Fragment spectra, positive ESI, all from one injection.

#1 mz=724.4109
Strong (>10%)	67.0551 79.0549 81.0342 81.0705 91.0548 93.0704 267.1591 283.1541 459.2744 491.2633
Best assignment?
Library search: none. Formula: undetermined. Fragments with one fitting formula: 93.0704 C7H9+, 91.0548 C7H7+, 81.0705 C6H9+, 81.0342 C5H5O+, 79.0549 C6H7+. CE 27.5.

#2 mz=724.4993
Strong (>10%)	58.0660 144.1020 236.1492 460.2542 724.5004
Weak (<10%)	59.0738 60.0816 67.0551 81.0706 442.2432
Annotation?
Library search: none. Formula: undetermined. Fragments with one fitting formula: 144.1020 C7H14NO2+, 81.0706 C6H9+. CE 27.5.

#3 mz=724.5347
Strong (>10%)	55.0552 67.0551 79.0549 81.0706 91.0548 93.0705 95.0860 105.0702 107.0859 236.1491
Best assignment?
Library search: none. Formula: undetermined. Fragments with one fitting formula: 107.0859 C8H11+, 105.0702 C8H9+, 95.0860 C7H11+, 93.0705 C7H9+, 91.0548 C7H7+, 81.0706 C6H9+, 79.0549 C6H7+. CE 27.5.

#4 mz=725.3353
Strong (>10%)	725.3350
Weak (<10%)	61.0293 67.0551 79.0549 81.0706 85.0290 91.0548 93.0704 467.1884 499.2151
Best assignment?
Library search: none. Formula candidates: C34H54NaO15+ (80% of fragment height). Fragments with one fitting formula: 93.0704 C7H9+, 91.0548 C7H7+, 85.0290 C4H5O2+, 81.0706 C6H9+, 79.0549 C6H7+. CE 27.5.

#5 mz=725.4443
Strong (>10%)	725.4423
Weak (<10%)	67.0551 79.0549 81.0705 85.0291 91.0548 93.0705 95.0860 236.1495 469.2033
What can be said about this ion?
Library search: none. Formula: undetermined. Fragments with one fitting formula: 95.0860 C7H11+, 93.0705 C7H9+, 91.0548 C7H7+, 85.0291 C4H5O2+, 81.0705 C6H9+, 79.0549 C6H7+. CE 27.5.

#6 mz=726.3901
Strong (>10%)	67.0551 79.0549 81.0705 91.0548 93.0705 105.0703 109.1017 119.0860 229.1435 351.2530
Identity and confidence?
Ion formula probably C33H60NO16+. Estimated probability 0.56. CE 27.5.
Peak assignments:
- m/z 67.0551 C5H7+
- m/z 79.0549 C6H7+
- m/z 81.0705 C6H9+
- m/z 91.0548 C7H7+
- m/z 93.0705 C7H9+
- m/z 105.0703 C8H9+
- m/z 109.1017 C8H13+
- m/z 119.0860 C9H11+
- m/z 229.1435 C12H21O4+
- m/z 351.2530 C21H35O4+

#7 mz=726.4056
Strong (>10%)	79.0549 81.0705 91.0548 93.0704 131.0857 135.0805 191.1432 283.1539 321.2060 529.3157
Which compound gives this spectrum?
Likely formula C37H56O13 ([M+NH4]+, ion C37H60NO13+). Estimated probability 0.78. CE 27.5.
Peak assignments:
- m/z 79.0549 C6H7+
- m/z 81.0705 C6H9+
- m/z 91.0548 C7H7+
- m/z 93.0704 C7H9+
- m/z 131.0857 C10H11+
- m/z 135.0805 C9H11O+
- m/z 191.1432 C13H19O+
- m/z 283.1539 C15H23O5+
- m/z 321.2060 C19H29O4+
- m/z 529.3157 C31H45O7+

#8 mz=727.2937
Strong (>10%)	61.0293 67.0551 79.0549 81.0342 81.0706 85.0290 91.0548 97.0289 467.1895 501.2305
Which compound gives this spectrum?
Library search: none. Formula candidates: C36H48NaO14+ (72% of fragment height). Fragments with one fitting formula: 97.0289 C5H5O2+, 91.0548 C7H7+, 85.0290 C4H5O2+, 81.0706 C6H9+, 81.0342 C5H5O+, 79.0549 C6H7+. CE 27.5.

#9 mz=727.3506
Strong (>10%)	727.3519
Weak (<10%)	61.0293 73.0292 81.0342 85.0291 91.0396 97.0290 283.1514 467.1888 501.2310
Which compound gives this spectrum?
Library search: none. Formula candidates: C34H56NaO15+ (78% of fragment height). Fragments with one fitting formula: 97.0290 C5H5O2+, 91.0396 C3H7O3+, 85.0291 C4H5O2+, 81.0342 C5H5O+, 73.0292 C3H5O2+. CE 27.5.

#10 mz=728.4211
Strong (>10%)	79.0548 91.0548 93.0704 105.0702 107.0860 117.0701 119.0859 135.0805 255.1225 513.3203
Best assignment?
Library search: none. Formula: undetermined. Fragments with one fitting formula: 135.0805 C9H11O+, 119.0859 C9H11+, 117.0701 C9H9+, 107.0860 C8H11+, 105.0702 C8H9+, 93.0704 C7H9+, 91.0548 C7H7+, 79.0548 C6H7+. CE 27.5.

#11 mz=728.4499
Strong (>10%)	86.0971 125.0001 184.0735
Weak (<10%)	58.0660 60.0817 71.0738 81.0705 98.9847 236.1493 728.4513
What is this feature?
A weak lead: PS 32:4, C38H66NO10P, [M+H]+. Estimated probability 0.66. CE 27.5.
Peak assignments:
- m/z 60.0817 C3H10N+
- m/z 86.0971 C5H12N+
- m/z 98.9847 H4O4P+
- m/z 125.0001 C2H6O4P+
- m/z 184.0735 C5H15NO4P+
- m/z 236.1493 C10H22NO5+
- m/z 728.4513 C38H67NO10P+ precursor

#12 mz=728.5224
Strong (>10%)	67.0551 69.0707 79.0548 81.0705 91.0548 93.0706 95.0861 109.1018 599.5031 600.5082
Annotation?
[M+NH4]+ of C40H71O8P; probably CCCCCC=CCC=CCCCCCCCC(=O)OCC(COP(=O)(O)OC)OC(=O)CCCCCCCC=CCC=CCCCCC or a near isomer. Estimated probability 0.71. CE 27.5.
Chance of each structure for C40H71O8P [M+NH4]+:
- 71% CCCCCC=CCC=CCCCCCCCC(=O)OCC(COP(=O)(O)OC)OC(=O)CCCCCCCC=CCC=CCCCCC
- 3% CCC=CCC=CCC=CCCCCCCCCCC(=O)OC(COC(=O)CCCCCCCC=CCCCCCC)COP(=O)(O)OC
- 26% other
Peak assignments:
- m/z 67.0551 C5H7+
- m/z 69.0707 C5H9+
- m/z 79.0548 C6H7+
- m/z 81.0705 C6H9+
- m/z 91.0548 C7H7+
- m/z 93.0706 C7H9+
- m/z 95.0861 C7H11+
- m/z 109.1018 C8H13+
- m/z 599.5031 C39H67O4+

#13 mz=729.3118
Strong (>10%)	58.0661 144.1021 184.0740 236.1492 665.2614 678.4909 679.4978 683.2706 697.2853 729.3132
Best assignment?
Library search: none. Formula: undetermined. Losses from the precursor: C2H6O to 683.2706. Fragments with one fitting formula: 144.1021 C7H14NO2+. CE 27.5.

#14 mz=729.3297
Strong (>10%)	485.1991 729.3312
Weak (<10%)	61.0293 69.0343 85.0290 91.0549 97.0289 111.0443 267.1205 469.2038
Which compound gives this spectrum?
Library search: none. Formula: undetermined. Fragments with one fitting formula: 111.0443 C6H7O2+, 97.0289 C5H5O2+, 91.0549 C7H7+, 85.0290 C4H5O2+. CE 27.5.

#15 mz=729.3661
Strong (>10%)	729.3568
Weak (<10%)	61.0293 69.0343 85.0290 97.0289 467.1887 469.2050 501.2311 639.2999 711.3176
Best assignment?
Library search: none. Formula: undetermined. Fragments with one fitting formula: 97.0289 C5H5O2+, 85.0290 C4H5O2+. CE 27.5.

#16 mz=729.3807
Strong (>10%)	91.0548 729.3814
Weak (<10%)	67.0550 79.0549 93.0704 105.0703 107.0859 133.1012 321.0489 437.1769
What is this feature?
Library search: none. Formula: undetermined. Fragments with one fitting formula: 133.1012 C10H13+, 107.0859 C8H11+, 105.0703 C8H9+, 93.0704 C7H9+, 91.0548 C7H7+, 79.0549 C6H7+. CE 27.5.

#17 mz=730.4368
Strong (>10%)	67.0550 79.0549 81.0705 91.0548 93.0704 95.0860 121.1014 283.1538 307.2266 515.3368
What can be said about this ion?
Likely formula C37H60O13 ([M+NH4]+, ion C37H64NO13+). Estimated probability 0.82. CE 27.5.
Peak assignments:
- m/z 67.0550 C5H7+
- m/z 79.0549 C6H7+
- m/z 81.0705 C6H9+
- m/z 91.0548 C7H7+
- m/z 93.0704 C7H9+
- m/z 95.0860 C7H11+
- m/z 121.1014 C9H13+
- m/z 283.1538 C15H23O5+
- m/z 307.2266 C19H31O3+

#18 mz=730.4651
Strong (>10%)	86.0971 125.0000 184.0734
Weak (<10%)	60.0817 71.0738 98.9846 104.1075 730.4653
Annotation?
Likely the lipid PC 30:4;O2 (C38H69NO10P, [M]+). Estimated probability 0.86. CE 27.5.
Peak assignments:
- m/z 60.0817 C3H10N+
- m/z 86.0971 C5H12N+
- m/z 125.0000 C2H6O4P+
- m/z 184.0734 C5H15NO4P+
- m/z 730.4653 C38H69NO10P+ precursor

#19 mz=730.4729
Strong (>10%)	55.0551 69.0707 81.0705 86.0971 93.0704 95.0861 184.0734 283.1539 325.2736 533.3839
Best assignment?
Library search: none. Formula: undetermined. Fragments with one fitting formula: 95.0861 C7H11+, 93.0704 C7H9+, 86.0971 C5H12N+, 81.0705 C6H9+. CE 27.5.

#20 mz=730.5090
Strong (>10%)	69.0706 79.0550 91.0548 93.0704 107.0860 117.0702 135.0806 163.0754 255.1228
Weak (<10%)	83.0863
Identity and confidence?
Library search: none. Formula candidates: C39H72NO11+ (74% of fragment height). Fragments with one fitting formula: 135.0806 C9H11O+, 117.0702 C9H9+, 107.0860 C8H11+, 93.0704 C7H9+, 91.0548 C7H7+, 83.0863 C6H11+, 79.0550 C6H7+. CE 27.5.

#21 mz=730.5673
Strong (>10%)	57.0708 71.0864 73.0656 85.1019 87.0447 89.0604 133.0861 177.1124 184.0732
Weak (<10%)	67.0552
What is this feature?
Ion formula probably C37H80NO12+. Estimated probability 0.58. CE 27.5.
Chance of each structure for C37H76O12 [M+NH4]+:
- 50% CCCCCCCCCCCCCCCOCCOCCOCCOCCOCCOCCOCCOCCOCCOCCOCCO
- 50% other
Peak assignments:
- m/z 57.0708 C4H9+
- m/z 67.0552 C5H7+
- m/z 71.0864 C5H11+
- m/z 73.0656 C4H9O+
- m/z 85.1019 C6H13+
- m/z 87.0447 C4H7O2+
- m/z 89.0604 C4H9O2+
- m/z 133.0861 C6H13O3+
- m/z 177.1124 C8H17O4+
- m/z 184.0732 C9H12O4+•

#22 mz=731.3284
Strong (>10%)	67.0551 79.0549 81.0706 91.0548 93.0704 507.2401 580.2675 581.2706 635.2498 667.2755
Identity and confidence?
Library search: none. Formula: undetermined. Fragments with one fitting formula: 93.0704 C7H9+, 91.0548 C7H7+, 81.0706 C6H9+, 79.0549 C6H7+. CE 27.5.

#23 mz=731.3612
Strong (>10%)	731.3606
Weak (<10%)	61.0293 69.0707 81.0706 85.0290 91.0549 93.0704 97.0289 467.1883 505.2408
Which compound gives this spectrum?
Likely formula C37H56O13 ([M+Na]+, ion C37H56NaO13+). Estimated probability 0.77. CE 27.5.
Peak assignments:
- m/z 61.0293 C2H5O2+
- m/z 69.0707 C5H9+
- m/z 81.0706 C6H9+
- m/z 85.0290 C4H5O2+
- m/z 91.0549 C7H7+
- m/z 93.0704 C7H9+
- m/z 97.0289 C5H5O2+
- m/z 505.2408 C25H38NaO9+
- m/z 731.3606 C37H56NaO13+ precursor

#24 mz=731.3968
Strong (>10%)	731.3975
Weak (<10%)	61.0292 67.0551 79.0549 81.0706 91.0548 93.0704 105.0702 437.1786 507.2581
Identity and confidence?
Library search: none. Formula: undetermined. Fragments with one fitting formula: 105.0702 C8H9+, 93.0704 C7H9+, 91.0548 C7H7+, 81.0706 C6H9+, 79.0549 C6H7+. CE 27.5.

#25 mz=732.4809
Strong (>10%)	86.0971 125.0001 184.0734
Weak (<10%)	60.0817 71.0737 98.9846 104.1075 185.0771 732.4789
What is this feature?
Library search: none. Formula candidates: C38H71NO10P+ (87% of fragment height). The first would be C38H70NO10P as [M+H]+. Under C38H71NO10P+: fragment formulas: 184.0734 C5H15NO4P+, 125.0001 C2H6O4P+, 86.0971 C5H12N+, 60.0817 C3H10N+. CE 27.5.

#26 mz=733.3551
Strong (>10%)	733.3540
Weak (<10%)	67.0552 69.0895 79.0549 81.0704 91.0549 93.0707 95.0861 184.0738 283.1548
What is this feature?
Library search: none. Formula: undetermined. Fragments with one fitting formula: 95.0861 C7H11+, 91.0549 C7H7+, 81.0704 C6H9+, 79.0549 C6H7+. CE 27.5.

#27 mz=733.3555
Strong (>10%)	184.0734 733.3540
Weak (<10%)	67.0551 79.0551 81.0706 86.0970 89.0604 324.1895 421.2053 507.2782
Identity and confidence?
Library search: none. Formula: undetermined. Fragments with one fitting formula: 89.0604 C4H9O2+, 86.0970 C5H12N+, 81.0706 C6H9+. CE 27.5.

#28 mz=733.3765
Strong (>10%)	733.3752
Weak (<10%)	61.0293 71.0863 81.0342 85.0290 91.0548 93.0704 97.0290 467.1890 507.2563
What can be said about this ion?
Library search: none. Formula: undetermined. Fragments with one fitting formula: 97.0290 C5H5O2+, 93.0704 C7H9+, 91.0548 C7H7+, 85.0290 C4H5O2+, 81.0342 C5H5O+. CE 27.5.

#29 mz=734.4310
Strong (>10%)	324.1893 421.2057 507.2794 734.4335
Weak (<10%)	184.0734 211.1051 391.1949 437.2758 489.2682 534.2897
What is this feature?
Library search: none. Formula: undetermined. CE 27.5.

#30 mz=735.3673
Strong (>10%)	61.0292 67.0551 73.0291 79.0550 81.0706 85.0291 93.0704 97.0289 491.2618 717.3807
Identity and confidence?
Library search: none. Formula: undetermined. Fragments with one fitting formula: 97.0289 C5H5O2+, 93.0704 C7H9+, 85.0291 C4H5O2+, 81.0706 C6H9+, 79.0550 C6H7+, 73.0291 C3H5O2+. CE 27.5.

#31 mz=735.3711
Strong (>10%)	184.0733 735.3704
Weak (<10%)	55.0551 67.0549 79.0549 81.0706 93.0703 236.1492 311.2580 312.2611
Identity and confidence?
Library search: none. Formula: undetermined. Fragments with one fitting formula: 93.0703 C7H9+, 81.0706 C6H9+, 79.0549 C6H7+, 67.0549 C5H7+. CE 27.5.

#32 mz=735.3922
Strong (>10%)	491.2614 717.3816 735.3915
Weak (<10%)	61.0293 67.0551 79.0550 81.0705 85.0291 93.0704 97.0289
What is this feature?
Likely formula C37H60O13 ([M+Na]+, ion C37H60NaO13+). Estimated probability 0.77. CE 27.5.
Peak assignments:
- m/z 61.0293 C2H5O2+
- m/z 67.0551 C5H7+
- m/z 79.0550 C6H7+
- m/z 81.0705 C6H9+
- m/z 85.0291 C4H5O2+
- m/z 93.0704 C7H9+
- m/z 97.0289 C5H5O2+
- m/z 491.2614 C25H40NaO8+
- m/z 717.3816 C37H58NaO12+ loss of H2O
- m/z 735.3915 C37H60NaO13+ precursor

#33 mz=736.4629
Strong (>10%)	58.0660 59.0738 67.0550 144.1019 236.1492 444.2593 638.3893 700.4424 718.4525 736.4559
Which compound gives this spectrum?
Ion formula probably C40H66NO11+. Estimated probability 0.63. CE 27.5.
Peak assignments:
- m/z 58.0660 C3H8N+
- m/z 67.0550 C5H7+
- m/z 144.1019 C7H14NO2+
- m/z 236.1492 C10H22NO5+
- m/z 444.2593 C22H38NO8+
- m/z 638.3893 C34H56NO10+ loss of C6H10O
- m/z 700.4424 C40H62NO9+ loss of 2 H2O
- m/z 718.4525 C40H64NO10+ loss of H2O

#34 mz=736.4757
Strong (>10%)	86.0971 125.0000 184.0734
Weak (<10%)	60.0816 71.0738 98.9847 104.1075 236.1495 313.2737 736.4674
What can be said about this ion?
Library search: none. Formula candidates: C37H71NO11P+ (81% of fragment height). Fragments with one fitting formula: 86.0971 C5H12N+. CE 27.5.

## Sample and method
Species named by the depositors: Lygodium japonicum
Instrument: Q Exactive
Project: Reference metabolome of Lygodium japonicum, several tissues, redundant spectra removed
